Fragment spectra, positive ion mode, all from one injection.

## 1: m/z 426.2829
over 60%: m/z 362.231 / 394.257 [C20H37NNaO5+ (loss of CH4O)] / 426.283 [precursor]
5 to 25%: m/z 194.115 [C9H17NNaO2+]
Interpretation: Tentative composition C21H41NNaO6+. Estimated probability 0.55. tR 534 s.

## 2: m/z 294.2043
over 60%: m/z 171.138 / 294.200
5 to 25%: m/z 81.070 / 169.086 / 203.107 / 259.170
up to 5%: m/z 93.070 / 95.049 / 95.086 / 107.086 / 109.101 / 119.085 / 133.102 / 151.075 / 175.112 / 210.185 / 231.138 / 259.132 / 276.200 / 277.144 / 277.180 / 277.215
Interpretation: Fragments with one fitting formula: 171.138 C10H19O2+, 95.086 C7H11+, 93.070 C7H9+, 81.070 C6H9+. tR 535 s.

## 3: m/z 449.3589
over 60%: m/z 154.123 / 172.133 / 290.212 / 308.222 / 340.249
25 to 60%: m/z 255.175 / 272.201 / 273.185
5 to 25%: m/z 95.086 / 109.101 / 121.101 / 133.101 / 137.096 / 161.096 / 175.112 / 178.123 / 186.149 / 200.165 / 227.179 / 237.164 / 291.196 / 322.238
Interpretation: Fragments with one fitting formula: 172.133 C9H18NO2+, 154.123 C9H16NO+, 137.096 C9H13O+, 133.101 C10H13+, 121.101 C9H13+, 109.101 C8H13+, 95.086 C7H11+. tR 536 s.

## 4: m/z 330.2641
over 60%: m/z 95.049 [C6H7O+] / 127.076 [C7H11O2+] / 185.133 / 203.143 / 221.154
25 to 60%: m/z 93.070 [C7H9+] / 95.086 [C7H11+] / 107.086 [C8H11+] / 109.101 [C8H13+] / 119.086 [C9H11+] / 121.101 [C9H13+] / 133.101 [C10H13+ (loss of C8H23NO4)] / 145.101 [C11H13+ (loss of C7H23NO4)] / 147.081 [C10H11O+ (loss of C8H25NO3)] / 159.117 [C12H15+ (loss of C6H21NO4)] / 161.096 [C11H13O+ (loss of C7H23NO3)] / 161.133 [C12H17+ (loss of C6H19NO4)] / 163.112 [C11H15O+ (loss of C7H21NO3)] / 239.128 / 253.180 [C15H25O3+ (loss of C3H11NO)] / 267.196 [C16H27O3+ (loss of C2H9NO)] / 295.190
Interpretation: C18H36NO4+; most likely C18H32O4 as [M+NH4]+. No structure assigned. This scan alone may not settle the call. Estimated probability 0.84. tR 536 s.

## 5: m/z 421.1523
over 60%: m/z 349.199 / 385.176 [C18H31ClNaO5+ (loss of HCl)] / 421.152 [precursor]
5 to 25%: m/z 109.065 [C7H9O+] / 279.157 [C14H24NaO4+ (loss of C4H8Cl2O)] / 331.188
up to 5%: m/z 95.085 / 107.086 / 119.086 / 123.081 [C8H11O+] / 125.097 / 165.089 / 167.107 / 207.100 / 291.196
Interpretation: Tentative composition C18H32Cl2NaO5+. Estimated probability 0.65. tR 538 s.

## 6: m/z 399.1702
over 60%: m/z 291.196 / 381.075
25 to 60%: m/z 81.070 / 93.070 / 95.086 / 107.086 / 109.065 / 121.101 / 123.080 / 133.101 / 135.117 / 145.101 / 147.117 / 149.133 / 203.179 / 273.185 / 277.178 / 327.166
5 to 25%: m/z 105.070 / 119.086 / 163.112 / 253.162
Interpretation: Fragments with one fitting formula: 163.112 C11H15O+, 149.133 C11H17+, 147.117 C11H15+, 145.101 C11H13+, 135.117 C10H15+, 133.101 C10H13+, 123.080 C8H11O+, 121.101 C9H13+, 119.086 C9H11+, 109.065 C7H9O+, 107.086 C8H11+, 105.070 C8H9+, 95.086 C7H11+, 93.070 C7H9+, 81.070 C6H9+. tR 539 s.

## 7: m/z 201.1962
over 60%: m/z 130.159 [C8H20N+ (loss of C3H5NO)]
25 to 60%: m/z 173.133
5 to 25%: m/z 95.086 [C7H11+ (loss of C4H14N2O)] / 128.144 [C8H18N+ (loss of C3H7NO)] / 145.101 / 156.138 [C9H18NO+ (loss of C2H7N)] / 159.117 / 173.096 / 201.196 [precursor]
up to 5%: m/z 81.070 [C6H9+ (loss of C5H16N2O)] / 83.086 / 99.044 / 131.086 / 172.125
Interpretation: C11H25N2O+; most likely C11H24N2O as [M+H]+. No structure assigned. Estimated probability 0.84. tR 540 s.

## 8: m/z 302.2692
over 60%: m/z 102.055 [C4H8NO2+] / 302.269 [precursor]
5 to 25%: m/z 85.101 [C6H13+] / 116.071 [C5H10NO2+ (loss of C12H26O)] / 120.066 [C4H10NO3+ (loss of C13H26)]
up to 5%: m/z 127.075 [C7H11O2+ (loss of C10H25NO)]
Interpretation: Tentatively CCCCCCCCCCCCCNC(C(=O)O)C(C)O or a related isomer (C17H35NO3, [M+H]+). Class: Carboxylic acids and derivatives. Estimated probability 0.62. tR 544 s.
Ranked candidates for C17H35NO3 [M+H]+: CCCCCCCCCCCCCNC(C(=O)O)C(C)O: 0.62; not listed: 0.38

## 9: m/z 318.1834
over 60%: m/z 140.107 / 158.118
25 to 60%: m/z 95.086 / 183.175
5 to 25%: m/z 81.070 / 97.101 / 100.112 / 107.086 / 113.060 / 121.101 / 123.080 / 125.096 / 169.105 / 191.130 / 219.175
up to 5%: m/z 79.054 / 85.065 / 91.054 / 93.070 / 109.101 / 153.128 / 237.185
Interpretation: Fragments with one fitting formula: 158.118 C8H16NO2+, 140.107 C8H14NO+, 125.096 C8H13O+, 123.080 C8H11O+, 121.101 C9H13+, 113.060 C6H9O2+, 107.086 C8H11+, 100.112 C6H14N+, 97.101 C7H13+, 95.086 C7H11+, 81.070 C6H9+. tR 545 s.

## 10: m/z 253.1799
over 60%: m/z 95.049 [C6H7O+ (loss of C9H18O2)] / 127.076 [C7H11O2+ (loss of C8H14O)] / 197.064 / 225.095
25 to 60%: m/z 153.091 [C9H13O2+ (loss of C6H12O)] / 196.061
5 to 25%: m/z 81.070 [C6H9+ (loss of C9H16O3)] / 85.065 [C5H9O+ (loss of C10H16O2)] / 95.086 [C7H11+ (loss of C8H14O3)] / 107.086 [C8H11+ (loss of C7H14O3)] / 109.065 [C7H9O+ (loss of C8H16O2)] / 109.101 [C8H13+ (loss of C7H12O3)] / 119.086 [C9H11+ (loss of C6H14O3)] / 121.101 [C9H13+ (loss of C6H12O3)] / 133.101 [C10H13+ (loss of C5H12O3)] / 145.101 / 149.096 [C10H13O+ (loss of C5H12O2)] / 159.117 [C12H15+ (loss of C3H10O3)] / 207.175 [C14H23O+ (loss of CH2O2)] / 221.154 [C14H21O2+ (loss of CH4O)] / 224.092 / 235.170 [C15H23O2+ (loss of H2O)]
Interpretation: C15H25O3+; most likely C15H24O3 as [M+H]+. No structure assigned. Estimated probability 0.71. tR 547 s.

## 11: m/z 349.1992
over 60%: m/z 349.200 [precursor]
25 to 60%: m/z 296.231
5 to 25%: m/z 81.070 [C6H9+] / 91.054 [C7H7+] / 93.070 [C7H9+] / 95.049 [C6H7O+] / 95.086 [C7H11+] / 107.086 [C8H11+] / 109.065 [C7H9O+] / 109.101 [C8H13+] / 111.080 [C7H11O+] / 119.086 [C9H11+] / 121.101 [C9H13+] / 123.081 [C8H11O+] / 133.101 [C10H13+] / 137.097 [C9H13O+] / 139.112 [C9H15O+] / 145.102 [C11H13+] / 147.117 [C11H15+] / 149.096 [C10H13O+] / 278.219 / 331.191
Interpretation: C18H30NaO5+; most likely C18H30O5 as [M+Na]+. No structure assigned. Another ion of the same compound would help confirm this. Estimated probability 0.78. tR 548 s.

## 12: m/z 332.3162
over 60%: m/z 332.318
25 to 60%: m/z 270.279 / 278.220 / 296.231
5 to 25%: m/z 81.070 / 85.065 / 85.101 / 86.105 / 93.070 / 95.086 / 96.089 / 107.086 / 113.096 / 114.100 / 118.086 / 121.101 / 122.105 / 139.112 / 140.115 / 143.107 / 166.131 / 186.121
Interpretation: Fragments with one fitting formula: 121.101 C9H13+, 118.086 C5H12NO2+, 113.096 C7H13O+, 107.086 C8H11+, 95.086 C7H11+, 93.070 C7H9+, 85.101 C6H13+, 85.065 C5H9O+, 81.070 C6H9+. tR 551 s.

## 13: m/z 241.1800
over 60%: m/z 147.117 [C11H15+ (loss of C3H10O3)] / 187.148 [C14H19+ (loss of 3 H2O)] / 223.170 [C14H23O2+ (loss of H2O)]
25 to 60%: m/z 95.086 [C7H11+ (loss of C7H14O3)] / 121.101 [C9H13+ (loss of C5H12O3)] / 131.086 [C10H11+ (loss of C4H14O3)]
5 to 25%: m/z 79.054 [C6H7+ (loss of C8H18O3)] / 81.070 [C6H9+ (loss of C8H16O3)] / 83.086 [C6H11+ (loss of C8H14O3)] / 91.054 [C7H7+ (loss of C7H18O3)] / 93.070 [C7H9+ (loss of C7H16O3)] / 97.065 [C6H9O+ (loss of C8H16O2)] / 105.070 [C8H9+ (loss of C6H16O3)] / 107.086 [C8H11+ (loss of C6H14O3)] / 109.101 [C8H13+ (loss of C6H12O3)] / 111.081 [C7H11O+ (loss of C7H14O2)] / 119.086 [C9H11+ (loss of C5H14O3)] / 123.080 [C8H11O+ (loss of C6H14O2)] / 145.101 [C11H13+ (loss of C3H12O3)] / 163.148 [C12H19+ (loss of C2H6O3)] / 205.159 [C14H21O+ (loss of 2 H2O)] / 241.180 [precursor]
Interpretation: A weak lead: FA 14:2;O, C14H24O3, [M+H]+. Estimated probability 0.51. tR 552 s.

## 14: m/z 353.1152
over 60%: m/z 103.075 [C5H11O2+]
5 to 25%: m/z 251.047 [C12H12O4P+ (loss of C5H10O2)]
Interpretation: C17H22O6P+; most likely C17H21O6P as [M+H]+. No structure assigned. Class: Organic phosphoric acids and derivatives. Estimated probability 0.74. tR 556 s.
Ranked candidates for C17H21O6P [M+H]+: COCCOCCOP(=O)(Oc1ccccc1)Oc1ccccc1 (in silico): 0.18; not listed: 0.82

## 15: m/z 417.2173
over 60%: m/z 119.049 [C8H7O+]
25 to 60%: m/z 152.107 [C9H14NO+] / 238.123 [C16H16NO+ (loss of C10H13NO2)]
5 to 25%: m/z 91.054 [C7H7+] / 117.070 [C9H9+] / 193.122 [C12H17O2+] / 247.170 [C16H23O2+ (loss of C10H6N2O)] / 266.118 [C17H16NO2+ (loss of C9H13NO)] / 399.208 [C26H27N2O2+ (loss of H2O)]
up to 5%: m/z 93.070 / 95.086 / 107.086 [C8H11+] / 109.065 / 121.101 / 133.102 / 134.096 / 165.091 / 171.117 / 175.112 / 179.107 [C11H15O2+] / 229.159 / 289.181 [C18H25O3+ (loss of C8H4N2)]
Interpretation: Tentatively Cc1cccc(C(=O)NC(Cc2ccccc2)C(=O)NC(CO)Cc2ccccc2)c1 or a related isomer (C26H28N2O3, [M+H]+). Estimated probability 0.51. tR 559 s.
Ranked candidates for C26H28N2O3 [M+H]+: Cc1ccc(C(=O)NC(Cc2ccccc2)C(=O)NC(CO)Cc2ccccc2)cc1: 0.25; Cc1cccc(C(=O)NC(Cc2ccccc2)C(=O)NC(CO)Cc2ccccc2)c1: 0.19; not listed: 0.56

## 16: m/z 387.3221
over 60%: m/z 115.087 [C5H11N2O+]
5 to 25%: m/z 116.071 [C5H10NO2+] / 351.301 [C21H39N2O2+ (loss of 2 H2O)] / 369.311 [C21H41N2O3+ (loss of H2O)]
up to 5%: m/z 133.097
Interpretation: Tentatively 3-hydroxyhexadecanoyl ornithine, CCCCCCCCCCCCCC(O)CC(=O)NC(CCCN)C(=O)O or a related isomer (C21H42N2O4, [M+H]+). Estimated probability 0.62. tR 560 s.
Ranked candidates for C21H42N2O4 [M+H]+: 3-hydroxyhexadecanoyl ornithine, CCCCCCCCCCCCCC(O)CC(=O)NC(CCCN)C(=O)O: 0.62; not listed: 0.38

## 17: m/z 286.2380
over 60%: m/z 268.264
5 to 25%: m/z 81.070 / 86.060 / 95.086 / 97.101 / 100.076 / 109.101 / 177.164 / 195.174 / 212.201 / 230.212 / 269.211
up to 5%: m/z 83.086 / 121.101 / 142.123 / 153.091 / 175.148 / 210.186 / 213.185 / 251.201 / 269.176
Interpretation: The ion is C16H32NO3+. tR 560 s.

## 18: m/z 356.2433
over 60%: m/z 209.117 [C12H17O3+ (loss of C7H17NO2)] / 237.112
25 to 60%: m/z 255.123 [C13H19O5+ (loss of C6H15N)] / 311.186 [C17H27O5+ (loss of C2H7N)]
5 to 25%: m/z 293.175 [C17H25O4+ (loss of C2H9NO)]
up to 5%: m/z 153.055 / 181.050
Interpretation: C19H34NO5+; most likely C19H30O5 as [M+NH4]+. No structure assigned. Estimated probability 0.87. tR 562 s.

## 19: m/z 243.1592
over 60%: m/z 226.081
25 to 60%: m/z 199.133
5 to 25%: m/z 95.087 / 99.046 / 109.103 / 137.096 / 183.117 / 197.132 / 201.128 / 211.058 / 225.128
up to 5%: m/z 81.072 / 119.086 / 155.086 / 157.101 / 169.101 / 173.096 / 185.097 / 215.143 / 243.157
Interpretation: The ion is C13H23O4+. This scan alone may not settle the call. tR 563 s.

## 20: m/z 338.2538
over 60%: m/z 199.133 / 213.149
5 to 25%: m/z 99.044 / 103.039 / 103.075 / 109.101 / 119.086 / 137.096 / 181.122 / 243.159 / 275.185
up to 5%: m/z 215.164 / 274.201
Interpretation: C16H36NO6+; most likely C16H32O6 as [M+NH4]+. No structure assigned. Some main peaks are unassigned, so the spectrum may be mixed. tR 563 s.

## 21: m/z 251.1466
over 60%: m/z 251.146 [precursor]
25 to 60%: m/z 163.057 [C10H11S+ (loss of C5H12O)] / 177.073 [C11H13S+ (loss of C4H10O)] / 179.089 [C11H15S+ (loss of C4H8O)] / 191.089 [C12H15S+ (loss of C3H8O)] / 200.156 [C15H20+•] / 205.104 [C13H17S+ (loss of C2H6O)]
5 to 25%: m/z 164.065 [C10H12S+•] / 171.117 [C13H15+ (loss of C2H8OS)] / 185.132 [C14H17+ (loss of CH6OS)] / 189.073 [C12H13S+ (loss of C3H10O)] / 204.096 [C13H16S+•] / 233.135 [C15H21S+ (loss of H2O)]
up to 5%: m/z 98.984 / 162.050 / 172.124 / 175.057 / 176.065 / 199.148 [C15H19+ (loss of H4OS)] / 218.112
Interpretation: Tentative composition C15H23OS+. Estimated probability 0.87. tR 563 s.

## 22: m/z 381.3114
over 60%: m/z 329.248
25 to 60%: m/z 95.086 [C7H11+] / 121.101 [C9H13+] / 154.123 [C9H16NO+] / 171.149 [C9H19N2O+] / 328.264 [C22H34NO+ (loss of 2 H2O + NH3)] / 346.275 [C22H36NO2+ (loss of H2O + NH3)] / 381.309 [precursor]
5 to 25%: m/z 81.070 [C6H9+] / 93.070 [C7H9+] / 105.070 [C8H9+] / 107.086 [C8H11+] / 109.101 [C8H13+] / 119.086 [C9H11+] / 131.086 [C10H11+] / 133.101 [C10H13+] / 135.117 [C10H15+] / 145.101 [C11H13+] / 159.117 [C12H15+] / 311.237 / 347.258 / 364.285 [C22H38NO3+ (loss of NH3)]
Interpretation: Tentative composition C22H41N2O3+. This scan alone may not settle the call. Estimated probability 0.73. tR 563 s.

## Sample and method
Source given for the study: environmental samples
MS platform: Q Exactive
Study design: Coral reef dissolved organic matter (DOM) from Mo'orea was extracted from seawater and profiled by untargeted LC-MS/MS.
Setting: coral reef, Mo'orea
Method: Q Exactive LC-MS/MS, PPL extract
Material: seawater DOM (PPL extract)
Data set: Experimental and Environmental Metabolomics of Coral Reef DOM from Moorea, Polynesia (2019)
